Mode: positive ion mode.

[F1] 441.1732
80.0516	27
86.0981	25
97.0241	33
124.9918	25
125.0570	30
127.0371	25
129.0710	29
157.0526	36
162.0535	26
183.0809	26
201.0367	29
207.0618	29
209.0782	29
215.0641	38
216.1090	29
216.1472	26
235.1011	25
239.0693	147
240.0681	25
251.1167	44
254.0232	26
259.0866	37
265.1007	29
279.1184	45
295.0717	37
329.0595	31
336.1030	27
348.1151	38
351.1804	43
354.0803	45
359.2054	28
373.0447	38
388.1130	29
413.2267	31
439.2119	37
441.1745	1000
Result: Mass differences fit C6H10O5 to 279.1184. It comes off at 2.1 min.

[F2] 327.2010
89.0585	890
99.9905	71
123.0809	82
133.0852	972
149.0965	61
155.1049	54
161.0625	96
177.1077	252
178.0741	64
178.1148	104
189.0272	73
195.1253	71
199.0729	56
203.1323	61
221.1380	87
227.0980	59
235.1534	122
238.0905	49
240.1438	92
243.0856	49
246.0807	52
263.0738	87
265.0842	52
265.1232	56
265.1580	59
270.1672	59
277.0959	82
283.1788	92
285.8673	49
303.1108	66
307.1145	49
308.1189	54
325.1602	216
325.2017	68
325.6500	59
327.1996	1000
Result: C14H30O8, seen as [M+H]+; assigned to heptaethylene glycol, OCCOCCOCCOCCOCCOCCOCCO. It comes off at 2.1 min.

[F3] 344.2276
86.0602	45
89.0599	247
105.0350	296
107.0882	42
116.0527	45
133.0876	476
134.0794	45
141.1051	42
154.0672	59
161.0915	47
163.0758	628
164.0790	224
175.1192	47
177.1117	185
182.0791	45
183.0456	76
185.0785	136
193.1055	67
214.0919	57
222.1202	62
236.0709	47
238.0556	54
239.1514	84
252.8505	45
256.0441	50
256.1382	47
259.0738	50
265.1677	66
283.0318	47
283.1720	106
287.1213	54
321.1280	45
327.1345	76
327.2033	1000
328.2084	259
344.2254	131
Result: Best ion formula, uncertain: C14H34NO8+. A better scan would help confirm this. It comes off at 2.1 min.

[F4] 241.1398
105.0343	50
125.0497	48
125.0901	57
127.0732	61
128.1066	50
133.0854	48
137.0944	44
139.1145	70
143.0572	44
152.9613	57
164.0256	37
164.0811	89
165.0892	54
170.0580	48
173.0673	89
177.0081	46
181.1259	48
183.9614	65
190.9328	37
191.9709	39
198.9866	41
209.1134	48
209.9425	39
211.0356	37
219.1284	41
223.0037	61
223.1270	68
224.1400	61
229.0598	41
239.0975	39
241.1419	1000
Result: Best ion formula, uncertain: C11H22NaO4+. A better scan would help confirm this. It comes off at 2.1 min.

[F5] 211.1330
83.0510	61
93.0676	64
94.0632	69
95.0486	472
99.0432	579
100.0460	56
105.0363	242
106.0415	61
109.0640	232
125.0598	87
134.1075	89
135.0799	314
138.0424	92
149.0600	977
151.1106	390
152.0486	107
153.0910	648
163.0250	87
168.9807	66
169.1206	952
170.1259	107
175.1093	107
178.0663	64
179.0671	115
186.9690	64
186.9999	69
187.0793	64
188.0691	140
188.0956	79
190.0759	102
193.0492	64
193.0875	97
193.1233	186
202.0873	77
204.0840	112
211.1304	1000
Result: Mass differences fit H2O to 193.1233, C2H4O2 to 151.1106. Low-mass fragments fit 125.0598 C7H9O2+. It comes off at 2.2 min.

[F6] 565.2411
130.0847	23
151.0373	46 [C6H8NaO3+]
158.9971	35
179.1061	19
189.0505	20
205.0490	19
213.0469	26
219.1009	20
223.0388	19
251.1257	1000 [C12H20NaO4+]
251.9859	22
252.0321	24
252.1276	153
253.1285	32
254.1373	22
278.0687	27
288.2790	24
303.0822	31
304.1279	21
307.1093	28
315.2767	25
323.1351	31
330.0718	20
337.1080	121 [C20H17O5+]
338.1057	20
338.2084	18
342.0800	22
380.1433	25
383.0592	20
385.1813	23
411.4473	20
444.6638	21
456.7455	22
490.0939	23
499.2345	19
563.1614	21
Result: Best ion formula, uncertain: C30H38NaO9+. It comes off at 2.2 min.

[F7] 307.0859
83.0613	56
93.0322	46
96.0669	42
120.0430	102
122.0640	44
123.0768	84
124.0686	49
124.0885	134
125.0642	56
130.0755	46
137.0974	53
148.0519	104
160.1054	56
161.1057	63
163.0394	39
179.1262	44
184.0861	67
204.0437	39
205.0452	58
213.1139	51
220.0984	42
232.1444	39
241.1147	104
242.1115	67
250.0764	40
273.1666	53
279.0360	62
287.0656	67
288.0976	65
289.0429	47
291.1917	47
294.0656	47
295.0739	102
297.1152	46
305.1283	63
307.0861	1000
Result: Best ion formula, uncertain: C13H15N4O3S+. It comes off at 2.2 min.

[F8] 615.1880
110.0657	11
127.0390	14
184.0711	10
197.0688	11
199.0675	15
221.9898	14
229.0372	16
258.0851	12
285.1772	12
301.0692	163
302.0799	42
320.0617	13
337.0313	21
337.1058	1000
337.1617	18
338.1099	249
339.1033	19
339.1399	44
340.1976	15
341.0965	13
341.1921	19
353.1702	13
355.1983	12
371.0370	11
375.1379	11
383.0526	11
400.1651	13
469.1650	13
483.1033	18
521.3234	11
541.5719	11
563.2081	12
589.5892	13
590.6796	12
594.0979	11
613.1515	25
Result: Candidate ion formulas, none certain: C22H35N2O18+ (91% of fragment height). It comes off at 2.2 min.

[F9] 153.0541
79.0536	49 [C6H7+ (loss of C2H2O3)]
85.0628	30
93.0336	374 [C6H5O+ (loss of C2H4O2)]
95.0530	30
97.0259	22
107.0490	31 [C7H7O+ (loss of CH2O2)]
107.0892	18
109.0620	27
110.0355	45 [C6H6O2+•]
111.0426	125
112.0049	23
113.0228	37 [C5H5O3+ (loss of C3H4)]
125.0277	30
125.0587	214 [C7H9O2+ (loss of CO)]
125.0973	55
135.0790	38
136.9289	19
153.0555	1000 [precursor]
Result: Likely formula C8H8O3 ([M+H]+, ion C8H9O3+). A better scan would help confirm this. It comes off at 2.2 min.
Chance of each structure for C8H8O3 [M+H]+: Vanillin, COc1cc(C=O)ccc1O (0.17) | 6-methoxy-1-oxaspiro[2.5]octa-5,7-dien-4-one, COC1=CC(=O)C2(C=C1)CO2 (0.08) | (4-oxocyclohexa-2,5-dien-1-yl) acetate, CC(=O)OC1C=CC(=O)C=C1 (0.08) | 4-methoxy-3-methylcyclohexa-3,5-diene-1,2-dione, COC1=C(C)C(=O)C(=O)C=C1 (0.04) | something else (0.63)

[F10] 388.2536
89.0435	32
89.0601	238 [C4H9O2+ (*CCOCCO)]
90.0556	24
125.0505	30
127.0786	22
133.0852	324 [C6H13O3+ (*CCOCCOCCO)]
134.0859	39
164.0396	25
177.1123	177 [C8H17O4+ (*CCOCCOCCOCCO)]
187.1164	27
197.0532	23
208.1467	24
210.1684	30
216.0691	24
221.1381	55
229.0487	23
239.1414	26
254.1454	36
270.0923	26
277.0977	30
282.1186	27
283.1886	27
307.0998	25
323.1027	23
323.1887	41
326.0969	23
329.1247	24
350.4155	30
353.2188	29
360.1347	32
365.2751	25
369.1584	26
371.2268	1000 [C16H35O9+ (loss of NH3)]
372.2332	104
386.1975	40
388.2527	236 [precursor]
Result: [M+NH4]+ of C16H34O9, probably Octaethylene glycol, OCCOCCOCCOCCOCCOCCOCCOCCO. A better scan would help confirm this. It comes off at 2.3 min.
Chance of each structure for C16H34O9 [M+NH4]+: Octaethylene glycol, OCCOCCOCCOCCOCCOCCOCCOCCO (0.78) | something else (0.22)

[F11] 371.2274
89.0599	1000 [C4H9O2+]
107.0634	62
112.0751	95
117.9776	92
120.0061	78
124.0439	67
133.0861	938 [C6H13O3+]
135.0910	64
148.0836	92
151.1015	76
171.0079	92
175.9554	90
177.1130	566
181.0844	62
192.0322	62
193.0430	73
201.0401	62
201.0659	81
202.0867	84
205.1226	92
221.0538	78
222.0805	64
237.1213	81
244.0749	67
262.9482	70
266.0551	84
268.0809	129
275.2111	92
280.1542	95
283.1800	87
285.1326	84
310.0997	76
351.1805	87
362.6755	64
369.1964	168
371.2256	997 [precursor]
Result: Best ion formula, uncertain: C16H35O9+. It comes off at 2.3 min.

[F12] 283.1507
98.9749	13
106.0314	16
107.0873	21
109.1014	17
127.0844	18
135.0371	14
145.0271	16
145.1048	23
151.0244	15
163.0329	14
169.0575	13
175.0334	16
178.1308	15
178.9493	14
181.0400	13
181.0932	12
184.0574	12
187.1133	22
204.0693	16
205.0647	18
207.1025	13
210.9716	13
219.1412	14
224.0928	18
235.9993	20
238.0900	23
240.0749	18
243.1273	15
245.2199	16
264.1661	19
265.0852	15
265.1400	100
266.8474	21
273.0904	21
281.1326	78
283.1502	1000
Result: Mass differences fit H2O to 265.1400. Low-mass fragments fit 109.1014 C8H13+. Candidate ion formulas, none certain: C10H23N2O7+ (24% of fragment height). It comes off at 2.3 min.

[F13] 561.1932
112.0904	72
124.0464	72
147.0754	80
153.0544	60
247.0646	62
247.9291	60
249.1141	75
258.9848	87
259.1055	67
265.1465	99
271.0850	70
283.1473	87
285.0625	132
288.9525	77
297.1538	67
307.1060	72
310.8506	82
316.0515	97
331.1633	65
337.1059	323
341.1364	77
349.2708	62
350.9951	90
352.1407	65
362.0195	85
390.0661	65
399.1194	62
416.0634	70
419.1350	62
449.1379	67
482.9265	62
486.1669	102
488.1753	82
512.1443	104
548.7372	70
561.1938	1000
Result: Best ion formula, uncertain: C26H34NaO12+. A better scan would help confirm this. It comes off at 2.3 min.

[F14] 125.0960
79.0533	78 [C6H7+ (loss of C2H6O)]
79.0985	42
83.0492	297 [C5H7O+ (loss of C3H6)]
84.9586	97
91.0487	48
105.0717	33
107.0845	469 [C8H11+ (loss of H2O)]
108.0449	33
108.0903	46
116.9694	31
119.0617	34
125.0951	1000 [precursor]
Result: Likely formula C8H12O ([M+H]+, ion C8H13O+). A better scan would help confirm this. It comes off at 2.4 min.

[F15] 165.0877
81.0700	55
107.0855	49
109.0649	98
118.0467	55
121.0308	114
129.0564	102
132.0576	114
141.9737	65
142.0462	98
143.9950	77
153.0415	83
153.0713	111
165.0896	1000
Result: Best ion formula, uncertain: C8H14NaO2+. A better scan would help confirm this. It comes off at 2.4 min.

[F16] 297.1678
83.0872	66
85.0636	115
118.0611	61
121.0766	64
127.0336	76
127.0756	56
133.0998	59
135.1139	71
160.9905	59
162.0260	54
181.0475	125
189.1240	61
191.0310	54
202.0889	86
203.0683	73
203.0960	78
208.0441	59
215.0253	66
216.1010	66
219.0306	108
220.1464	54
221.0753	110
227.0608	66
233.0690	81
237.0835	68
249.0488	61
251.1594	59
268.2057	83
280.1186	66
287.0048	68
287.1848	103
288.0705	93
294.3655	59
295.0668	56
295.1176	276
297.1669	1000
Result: Mass differences fit C6H10O5 to 135.1139. Low-mass fragments fit 127.0756 C7H11O2+. It comes off at 2.4 min.

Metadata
Organism or sample type: Homo sapiens
MS platform: maXis
Sample metadata: material: feces
Study: Danone fermentation study
Tags: fecal, fermentation, fermented foods
